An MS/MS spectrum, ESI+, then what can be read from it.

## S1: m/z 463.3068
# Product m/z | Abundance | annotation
267.1745 | 100 | 
463.3071 | 98 | C27H43O6+ precursor
409.2737 | 82 | C27H37O3+ (loss of 3 H2O)
297.2213 | 73 | C21H29O+ (loss of C6H14O5)
85.0649 | 71 | C5H9O+
113.0598 | 62 | C6H9O2+
150.0551 | 60 | 
180.0656 | 59 | 
164.0707 | 51 | 
427.2841 | 51 | C27H39O4+ (loss of 2 H2O)
445.2943 | 40 | C27H41O5+ (loss of H2O)
95.0856 | 39 | C7H11+
132.0445 | 33 | 
162.0551 | 33 | 
391.2633 | 31 | C27H35O2+ (loss of H8O4)
285.1851 | 29 | C19H25O2+ (loss of C8H18O4)
138.0551 | 27 | 
294.1701 | 26 | 
146.0601 | 26 | 
113.0961 | 25 | C7H13O+
157.1224 | 24 | C9H17O2+
174.0551 | 22 | 
279.2107 | 21 | 
292.1548 | 21 | 
121.1013 | 20 | 
249.1641 | 19 | C19H21+
67.0544 | 19 | C5H7+
120.0444 | 17 | 
Annotation: Likely formula C27H42O6 ([M+H]+, ion C27H43O6+). Retention time: 5.7 min.

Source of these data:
Sample origin: Alternaria
Acquired on: Q Exactive
Time: 3 weeks
Extract: ethyl acetate
Material: fungal culture extract
Method: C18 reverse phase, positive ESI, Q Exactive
Data set: Chemical and Genetic Fungal Diversity
Tags: LCMS, ALTERNARIA
